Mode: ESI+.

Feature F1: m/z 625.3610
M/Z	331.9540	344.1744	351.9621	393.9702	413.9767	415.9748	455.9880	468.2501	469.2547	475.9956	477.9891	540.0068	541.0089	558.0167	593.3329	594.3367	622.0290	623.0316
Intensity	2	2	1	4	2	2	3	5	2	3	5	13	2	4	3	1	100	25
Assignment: The ion is C34H49N4O7+. This scan alone may not settle the call. Much of the strong signal is not assigned to this ion. RT = 253 s

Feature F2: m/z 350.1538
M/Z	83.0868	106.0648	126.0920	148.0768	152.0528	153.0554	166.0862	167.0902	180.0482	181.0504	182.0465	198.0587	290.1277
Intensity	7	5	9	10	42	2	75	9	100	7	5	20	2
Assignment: Tentative formulas, best first: C17H24N3O3S+ (71% of fragment height). Top candidate: [M+H]+ of C17H23N3O3S. If C17H24N3O3S+: fragment formulas: 198.0587 C9H12NO2S+, 180.0482 C9H10NOS+, 166.0862 C9H12NO2+, 152.0528 C8H10NS+, 148.0768 C9H10NO+, 126.0920 C7H12NO+, 106.0648 C7H8N+. RT = 261 s

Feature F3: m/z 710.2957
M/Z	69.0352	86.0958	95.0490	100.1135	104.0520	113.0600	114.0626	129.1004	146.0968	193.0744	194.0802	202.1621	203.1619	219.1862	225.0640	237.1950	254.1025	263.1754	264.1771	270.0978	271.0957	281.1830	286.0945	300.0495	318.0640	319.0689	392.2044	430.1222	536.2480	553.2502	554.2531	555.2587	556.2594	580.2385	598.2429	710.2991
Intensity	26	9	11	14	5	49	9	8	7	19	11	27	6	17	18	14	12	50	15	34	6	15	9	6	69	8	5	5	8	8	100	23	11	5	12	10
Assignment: Fragments with one fitting formula: 146.0968 C10H12N+, 113.0600 C6H9O2+, 95.0490 C6H7O+. RT = 266 s

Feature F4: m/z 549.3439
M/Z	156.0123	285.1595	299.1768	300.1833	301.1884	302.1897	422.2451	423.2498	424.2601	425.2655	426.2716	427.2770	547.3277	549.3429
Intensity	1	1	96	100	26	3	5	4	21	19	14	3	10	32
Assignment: Ion C32H45N4O4+, likely [M+H]+ of C32H44N4O4; structure open. Class: Tetrapyrroles and derivatives. This scan alone may not settle the call. RT = 271 s.
Peak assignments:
  m/z 549.3429 C32H45N4O4+ (precursor)
  m/z 424.2601 C25H34N3O3+
  m/z 422.2451 C25H32N3O3+
  m/z 300.1833 C18H24N2O2+•
  m/z 299.1768 C18H23N2O2+

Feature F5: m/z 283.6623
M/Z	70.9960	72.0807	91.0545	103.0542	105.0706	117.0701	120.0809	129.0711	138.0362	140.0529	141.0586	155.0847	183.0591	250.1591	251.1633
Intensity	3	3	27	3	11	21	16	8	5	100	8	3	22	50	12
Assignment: Not annotated. RT = 282 s

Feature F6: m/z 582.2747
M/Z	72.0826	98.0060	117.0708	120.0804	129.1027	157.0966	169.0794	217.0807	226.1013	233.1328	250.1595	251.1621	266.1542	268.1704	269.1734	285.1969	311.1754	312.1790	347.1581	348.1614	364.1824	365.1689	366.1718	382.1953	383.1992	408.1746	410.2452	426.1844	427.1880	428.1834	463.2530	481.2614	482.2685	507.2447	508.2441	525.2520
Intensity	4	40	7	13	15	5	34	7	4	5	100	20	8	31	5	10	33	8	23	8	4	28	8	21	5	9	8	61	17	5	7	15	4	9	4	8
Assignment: [M+H]+ of C30H39N5O5S; best candidate, uncertain: CNC(=O)NC(C(=O)NC(Cc1ccccc1)CC(O)C(Cc1ccccc1)NC(=O)OCc1cncs1)C(C)C. Class: Carboxylic acids and derivatives. RT = 289 s.
Candidates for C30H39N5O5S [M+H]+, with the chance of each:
  CNC(=O)NC(C(=O)NC(Cc1ccccc1)CC(O)C(Cc1ccccc1)NC(=O)OCc1cncs1)C(C)C: 0.65
  other: 0.35
Peak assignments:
  m/z 525.2520 C28H37N4O4S+ loss of C2H3NO
  m/z 481.2614 C30H33N4O2+
  m/z 426.1844 C23H28N3O3S+
  m/z 408.1746 C23H26N3O2S+
  m/z 382.1953 C22H28N3OS+
  m/z 365.1689 C22H25N2OS+
  m/z 347.1581 C22H23N2S+
  m/z 285.1969 C18H25N2O+
  m/z 226.1013 C10H16N3OS+
  m/z 169.0794 C8H13N2S+
  m/z 157.0966 C7H13N2O2+
  m/z 129.1027 C6H13N2O+
  m/z 120.0804 C8H10N+
  m/z 117.0708 C9H9+
  m/z 98.0060 C4H4NS+

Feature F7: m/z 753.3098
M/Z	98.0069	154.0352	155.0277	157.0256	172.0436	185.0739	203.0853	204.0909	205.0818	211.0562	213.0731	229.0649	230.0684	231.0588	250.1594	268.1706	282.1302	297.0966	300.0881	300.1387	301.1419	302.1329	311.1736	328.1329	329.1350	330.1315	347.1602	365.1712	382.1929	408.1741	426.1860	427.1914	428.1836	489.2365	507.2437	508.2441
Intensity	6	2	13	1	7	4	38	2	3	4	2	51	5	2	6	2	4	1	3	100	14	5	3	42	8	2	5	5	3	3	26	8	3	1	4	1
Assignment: [M+H]+ of C37H48N6O7S2; best candidate, uncertain: CC(C)C(NC(=O)N(C)Cc1csc(C(C)(O)CO)n1)C(=O)NC(Cc1ccccc1)CC(O)C(Cc1ccccc1)NC(=O)OCc1cncs1. Class: Carboxylic acids and derivatives. RT = 294 s.
Candidates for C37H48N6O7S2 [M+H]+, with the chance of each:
  CC(C)C(NC(=O)N(C)Cc1csc(C(C)(O)CO)n1)C(=O)NC(Cc1ccccc1)CC(O)C(Cc1ccccc1)NC(=O)OCc1cncs1: 0.63
  CC(C)C(NC(=O)N(C)Cc1csc(C(C)(C)OO)n1)C(=O)NC(Cc1ccccc1)CC(O)C(Cc1ccccc1)NC(=O)OCc1cncs1: 0.08
  other: 0.29
Peak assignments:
  m/z 172.0436 C7H10NO2S+
  m/z 155.0277 C6H7N2OS+
  m/z 98.0069 C4H4NS+

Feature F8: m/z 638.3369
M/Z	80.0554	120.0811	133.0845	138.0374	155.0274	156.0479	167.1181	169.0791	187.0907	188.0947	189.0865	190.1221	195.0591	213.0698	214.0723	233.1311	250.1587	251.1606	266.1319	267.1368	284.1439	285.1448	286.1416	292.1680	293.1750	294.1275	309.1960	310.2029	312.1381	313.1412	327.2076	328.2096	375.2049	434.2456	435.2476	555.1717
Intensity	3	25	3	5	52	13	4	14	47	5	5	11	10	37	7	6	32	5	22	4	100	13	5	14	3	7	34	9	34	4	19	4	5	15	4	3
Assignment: Ion C34H48N5O5S+, likely [M+H]+ of C34H47N5O5S; structure open. Class: Carboxylic acids and derivatives. RT = 296 s.
Candidates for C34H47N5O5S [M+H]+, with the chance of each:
  CC(=O)NC(Cc1ccccc1)C(O)CC(Cc1ccccc1)NC(=O)C(NC(=O)N(C)Cc1csc(C(C)(C)O)n1)C(C)C (in silico): 0.12
  CC(=O)NC(Cc1ccccc1)CC(O)C(Cc1ccccc1)NC(=O)C(NC(=O)N(C)Cc1csc(C(C)(C)O)n1)C(C)C (in silico): 0.04
  other: 0.84
Peak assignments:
  m/z 266.1319 C13H20N3OS+
  m/z 195.0591 C9H11N2OS+
  m/z 190.1221 C12H16NO+
  m/z 189.0865 C7H13N2O4+
  m/z 187.0907 C8H15N2OS+
  m/z 169.0791 C8H13N2S+
  m/z 156.0479 C7H10NOS+
  m/z 155.0274 C6H7N2OS+
  m/z 138.0374 C7H8NS+
  m/z 120.0811 C8H10N+

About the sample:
Species: Homo sapiens
Acquired on: maXis
Preparation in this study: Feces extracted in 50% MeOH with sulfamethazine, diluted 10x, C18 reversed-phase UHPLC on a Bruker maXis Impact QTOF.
Treatment: with buffer
Material: feces
Clinical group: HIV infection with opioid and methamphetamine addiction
Extract: 50% methanol
Method: C18 RP-UHPLC, Bruker maXis Impact
Title: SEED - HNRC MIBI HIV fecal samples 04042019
